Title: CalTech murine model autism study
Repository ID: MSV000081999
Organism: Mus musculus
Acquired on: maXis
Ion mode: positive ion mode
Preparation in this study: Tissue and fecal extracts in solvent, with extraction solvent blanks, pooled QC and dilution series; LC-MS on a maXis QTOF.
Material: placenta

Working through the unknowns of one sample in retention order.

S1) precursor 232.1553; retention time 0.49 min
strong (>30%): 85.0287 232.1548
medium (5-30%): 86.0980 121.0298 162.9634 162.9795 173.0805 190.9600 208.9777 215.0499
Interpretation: Best ion formula, uncertain: C11H22NO4+.

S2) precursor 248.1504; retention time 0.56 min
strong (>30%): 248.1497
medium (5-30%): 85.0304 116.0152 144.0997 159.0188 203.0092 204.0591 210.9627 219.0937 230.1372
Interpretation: Best ion formula, uncertain: C11H22NO5+. This scan alone may not settle the call.

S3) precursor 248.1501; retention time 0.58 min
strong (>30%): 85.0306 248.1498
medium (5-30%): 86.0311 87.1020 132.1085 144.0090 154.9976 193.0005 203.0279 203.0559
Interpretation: Best ion formula, uncertain: C11H22NO5+. This scan alone may not settle the call.

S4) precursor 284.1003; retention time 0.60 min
strong (>30%): 152.0576 [C5H6N5O+]
medium (5-30%): 132.0998 135.0323 [C7H5NO2+•] 152.0003 153.0403 154.0487 166.0966 195.1082
weak (<5%): 265.2514 270.0480
Interpretation: C10H14N5O5+; most likely C10H13N5O5 as [M+H]+. No structure assigned.

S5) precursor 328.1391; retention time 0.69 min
strong (>30%): 166.0871 [C9H12NO2+] 310.1282 [C15H20NO6+ (H2O lost)]
medium (5-30%): 132.0822 [C9H10N+] 137.0484 [C7H7NO2+•] 264.1189 292.1183 [C15H18NO5+ (2 H2O lost)] 309.0304 311.1233 326.1240 328.1407 [precursor]
Interpretation: C15H22NO7+; most likely C15H21NO7 as [M+H]+. No structure assigned.

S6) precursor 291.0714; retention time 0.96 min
strong (>30%): 159.0303 291.0719 [precursor]
medium (5-30%): 150.9498 158.9980 163.0753 [C8H9N3O+•] 166.0964 188.9759 249.0026 251.0733 276.1425
Interpretation: Likely Inosine, O=c1nc[nH]c2c1ncn2C1OC(CO)C(O)C1O (C10H12N4O5, [M+Na]+). Class: Purine nucleosides. This ion alone may not settle the call.

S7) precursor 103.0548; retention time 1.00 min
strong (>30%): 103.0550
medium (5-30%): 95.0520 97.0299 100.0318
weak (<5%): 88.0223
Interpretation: Best ion formula, uncertain: C8H7+. May be an in-source fragment.

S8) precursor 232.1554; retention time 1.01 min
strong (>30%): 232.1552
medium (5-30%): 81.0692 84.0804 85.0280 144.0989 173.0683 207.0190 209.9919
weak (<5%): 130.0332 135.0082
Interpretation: Best ion formula, uncertain: C11H22NO4+.

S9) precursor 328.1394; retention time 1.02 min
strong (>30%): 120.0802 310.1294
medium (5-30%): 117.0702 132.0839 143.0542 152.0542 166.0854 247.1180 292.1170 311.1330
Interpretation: The ion is C15H22NO7+.

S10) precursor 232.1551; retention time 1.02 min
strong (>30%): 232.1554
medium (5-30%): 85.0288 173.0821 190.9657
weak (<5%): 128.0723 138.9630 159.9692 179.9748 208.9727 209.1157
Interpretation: Best ion formula, uncertain: C11H22NO4+.

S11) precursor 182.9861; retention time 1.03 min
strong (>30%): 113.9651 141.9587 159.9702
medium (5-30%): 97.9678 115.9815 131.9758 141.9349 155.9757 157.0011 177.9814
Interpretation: Likely inorganic or metal-containing ion.

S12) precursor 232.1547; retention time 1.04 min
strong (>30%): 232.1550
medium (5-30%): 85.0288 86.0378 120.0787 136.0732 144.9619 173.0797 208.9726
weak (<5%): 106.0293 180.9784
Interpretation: The ion is C11H22NO4+.

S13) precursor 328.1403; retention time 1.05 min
strong (>30%): 166.0867 [C9H12NO2+] 292.1172 310.1305 [C15H20NO6+ (H2O lost)]
medium (5-30%): 120.0800 132.0845 178.0823 202.0858 [C12H12NO2+] 264.1215 310.0821 328.1435
Interpretation: Best ion formula, uncertain: C15H22NO7+.
Chance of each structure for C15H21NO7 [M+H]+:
  O=CC(NC(Cc1ccccc1)C(=O)O)C(O)C(O)C(O)CO 23%
  something else 77%

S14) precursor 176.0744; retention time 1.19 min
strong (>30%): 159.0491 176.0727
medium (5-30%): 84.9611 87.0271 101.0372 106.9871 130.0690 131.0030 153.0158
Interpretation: Precursor loses NH3 to 159.0491, CH2O2 to 130.0690. Tentative formulas, best first: C7H14NO2S+ (score 0.82, explains 47%). If right, neutral C7H13NO2S, [M+H]+. Assuming C7H14NO2S+: peaks explained: 159.0491 C7H11O2S+, 130.0690 C6H12NS+, 87.0271 C4H7S+. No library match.

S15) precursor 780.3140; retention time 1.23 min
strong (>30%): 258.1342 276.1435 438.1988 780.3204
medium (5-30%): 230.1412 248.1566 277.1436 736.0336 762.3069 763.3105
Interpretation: Precursor loses H2O to 762.3069. Formula: undetermined. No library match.

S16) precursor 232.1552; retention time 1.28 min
strong (>30%): 232.1561 [precursor]
medium (5-30%): 85.0286 [C4H5O2+] 173.0806 [C8H13O4+ (C3H9N lost)]
weak (<5%): 94.0756 128.9414 151.0095 186.0744 190.9603 205.0038 207.0192
Interpretation: Best ion formula, uncertain: C11H22NO4+.

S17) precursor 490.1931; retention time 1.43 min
strong (>30%): 310.1317 [C15H20NO6+] 472.1830 [C21H30NO11+ (H2O lost)]
medium (5-30%): 120.0814 [C8H10N+] 133.0617 143.0551 244.0995 264.1201 472.1373 473.1890 490.1945 [precursor]
Interpretation: C21H32NO12+; most likely C21H31NO12 as [M+H]+. No structure assigned. This scan alone may not settle the call.
Chance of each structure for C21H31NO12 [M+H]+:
  O=C(O)C(Cc1ccccc1)NCC1(O)OCC(O)C(OC2OC(CO)C(O)C(O)C2O)C1O 30%
  O=C(O)C(Cc1ccccc1)NCC1(O)OC(CO)C(OC2OC(CO)C(O)C(O)C2O)C1O (in silico) 5%
  something else 65%

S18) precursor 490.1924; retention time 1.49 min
strong (>30%): 310.1248 472.1829 [C21H30NO11+ (H2O lost)]
medium (5-30%): 85.0305 120.0811 [C8H10N+] 145.0525 [C9H7NO+•] 195.0116 205.0829 292.1180 [C15H18NO5+] 473.1786 490.1960 [precursor]
Interpretation: C21H32NO12+; most likely C21H31NO12 as [M+H]+. No structure assigned. This scan alone may not settle the call.
Chance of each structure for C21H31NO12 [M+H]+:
  O=C(O)C(Cc1ccccc1)NCC1(O)OCC(O)C(OC2OC(CO)C(O)C(O)C2O)C1O 30%
  O=C(O)C(Cc1ccccc1)NCC1(O)OC(CO)C(OC2OC(CO)C(O)C(O)C2O)C1O (in silico) 5%
  something else 65%

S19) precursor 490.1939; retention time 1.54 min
strong (>30%): 310.1302 [C15H20NO6+] 472.1824 [C21H30NO11+ (H2O lost)]
medium (5-30%): 117.0557 [C5H9O3+] 132.0793 166.0867 [C9H12NO2+] 244.1042 [C7H18NO8+] 275.1144 [C12H19O7+] 292.1089 311.1336 473.1682 [C21H29O12+ (NH3 lost)]
Interpretation: C21H32NO12+; most likely C21H31NO12 as [M+H]+. No structure assigned. This scan alone may not settle the call.
Chance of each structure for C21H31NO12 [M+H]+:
  O=C(O)C(Cc1ccccc1)NCC1(O)OCC(O)C(OC2OC(CO)C(O)C(O)C2O)C1O 30%
  O=C(O)C(Cc1ccccc1)NCC1(O)OC(CO)C(OC2OC(CO)C(O)C(O)C2O)C1O (in silico) 5%
  something else 65%

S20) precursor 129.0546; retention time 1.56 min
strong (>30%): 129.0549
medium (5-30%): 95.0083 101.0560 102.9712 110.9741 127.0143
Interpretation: Best ion formula, uncertain: C6H9O3+.

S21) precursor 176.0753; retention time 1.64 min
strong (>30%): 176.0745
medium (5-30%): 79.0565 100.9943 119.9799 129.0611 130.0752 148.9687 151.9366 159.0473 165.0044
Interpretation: Best ion formula, uncertain: C7H14NO2S+. This scan alone may not settle the call.

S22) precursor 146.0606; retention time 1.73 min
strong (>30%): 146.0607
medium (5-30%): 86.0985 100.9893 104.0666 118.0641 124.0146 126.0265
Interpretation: Best ion formula, uncertain: C9H8NO+. This scan alone may not settle the call.

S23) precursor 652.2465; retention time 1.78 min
strong (>30%): 310.1284 [C15H20NO6+] 634.2372 [C27H40NO16+ (H2O lost)] 652.2450 [precursor]
medium (5-30%): 166.0900 244.0955 264.1243 [C14H18NO4+] 292.1195 [C15H18NO5+] 311.1320 472.1800 635.2379
Interpretation: Best ion formula, uncertain: C27H42NO17+.

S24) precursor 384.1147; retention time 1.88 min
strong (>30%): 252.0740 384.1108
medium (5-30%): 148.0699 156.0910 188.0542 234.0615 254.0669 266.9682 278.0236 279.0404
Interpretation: Precursor loses C5H8O4 to 252.0740. Formula: undetermined. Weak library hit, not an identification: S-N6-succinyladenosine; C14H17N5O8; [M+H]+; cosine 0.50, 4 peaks.

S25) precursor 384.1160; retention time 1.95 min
strong (>30%): 252.0707 384.1175 [precursor]
medium (5-30%): 156.0759 162.0787 [C7H8N5+] 237.0666 [C12H7N5O+•] 253.0767 253.1217 269.0867 291.0854 330.9984
Interpretation: Tentatively S-N6-succinyladenosine, O=C(O)CC(Nc1ncnc2c1ncn2C1OC(CO)C(O)C1O)C(=O)O (C14H17N5O8, [M+H]+). Class: Purine nucleosides.
Chance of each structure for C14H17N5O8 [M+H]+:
  S-N6-succinyladenosine, O=C(O)CC(Nc1ncnc2c1ncn2C1OC(CO)C(O)C1O)C(=O)O 51%
  something else 49%

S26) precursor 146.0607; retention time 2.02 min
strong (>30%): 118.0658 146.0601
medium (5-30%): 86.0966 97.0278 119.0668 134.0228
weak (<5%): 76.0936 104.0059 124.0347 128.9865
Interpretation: Best ion formula, uncertain: C9H8NO+.

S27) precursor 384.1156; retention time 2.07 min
strong (>30%): 252.0737 [C9H10N5O4+] 384.1162 [precursor]
medium (5-30%): 133.0525 144.0725 162.0854 174.9922 188.0531 206.0653 234.0628 321.9690
Interpretation: Likely S-N6-succinyladenosine, O=C(O)CC(Nc1ncnc2c1ncn2C1OC(CO)C(O)C1O)C(=O)O (C14H17N5O8, [M+H]+).
Chance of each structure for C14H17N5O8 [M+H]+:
  S-N6-succinyladenosine, O=C(O)CC(Nc1ncnc2c1ncn2C1OC(CO)C(O)C1O)C(=O)O 74%
  Nc1nc2c(c(=O)[nH]1)n(CC=CC(=O)O)c(=O)n2C1OC(CO)C(O)C1O 5%
  something else 21%

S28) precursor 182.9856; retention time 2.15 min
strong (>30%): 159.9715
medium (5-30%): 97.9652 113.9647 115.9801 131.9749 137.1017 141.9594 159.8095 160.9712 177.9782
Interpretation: Likely inorganic or metal-containing ion.

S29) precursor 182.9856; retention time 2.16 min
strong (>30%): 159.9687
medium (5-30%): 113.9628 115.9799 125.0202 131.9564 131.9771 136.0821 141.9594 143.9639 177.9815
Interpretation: Likely inorganic or metal-containing ion.

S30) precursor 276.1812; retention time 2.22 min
strong (>30%): 276.1825 [precursor]
medium (5-30%): 85.0286 [C4H5O2+]
weak (<5%): 115.0769 144.1005 188.9471 199.0982 [C10H15O4+ (C3H11NO lost)] 213.0178 217.1005 244.0614 274.1720
Interpretation: Best ion formula, uncertain: C13H26NO5+.

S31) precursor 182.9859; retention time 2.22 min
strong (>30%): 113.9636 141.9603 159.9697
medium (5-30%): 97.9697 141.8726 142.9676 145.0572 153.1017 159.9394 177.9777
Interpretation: Likely inorganic or metal-containing ion.

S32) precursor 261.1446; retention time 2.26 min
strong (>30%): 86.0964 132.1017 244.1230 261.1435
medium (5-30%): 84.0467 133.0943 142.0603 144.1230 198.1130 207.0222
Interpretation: Precursor loses C5H7NO3 to 132.1017. Low-mass fragments fit 86.0964 C5H12N+. Formula: undetermined. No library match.

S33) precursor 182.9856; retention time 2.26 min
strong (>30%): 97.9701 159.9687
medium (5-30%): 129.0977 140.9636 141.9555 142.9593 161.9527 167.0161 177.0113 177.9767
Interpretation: Likely inorganic or metal-containing ion.

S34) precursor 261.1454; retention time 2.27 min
strong (>30%): 86.0970 [C5H12N+] 132.1020 [C6H14NO2+] 261.1451 [precursor]
medium (5-30%): 84.0438 [C4H6NO+] 120.0821 [C8H10N+] 130.0479 165.0051 198.1102 215.1393 [C10H19N2O3+ (CH2O2 lost)] 244.1140
Interpretation: C11H21N2O5+; most likely C11H20N2O5 as [M+H]+. No structure assigned. Class: Carboxylic acids and derivatives. This scan alone may not settle the call.
Chance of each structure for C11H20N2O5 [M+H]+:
  gamma-Glutamylleucine, CC(C)CC(NC(=O)CCC(N)C(=O)O)C(=O)O 40%
  gamma-Glu-Ile, CCC(C)C(NC(=O)CCC(N)C(=O)O)C(=O)O 19%
  2-[[(4S)-4-amino-4-carboxybutanoyl]amino]hexanoic acid, CCCCC(NC(=O)CCC(N)C(=O)O)C(=O)O 4%
  Glu-Leu, CC(C)CC(NC(=O)C(N)CCC(=O)O)C(=O)O 4%
  something else 33%
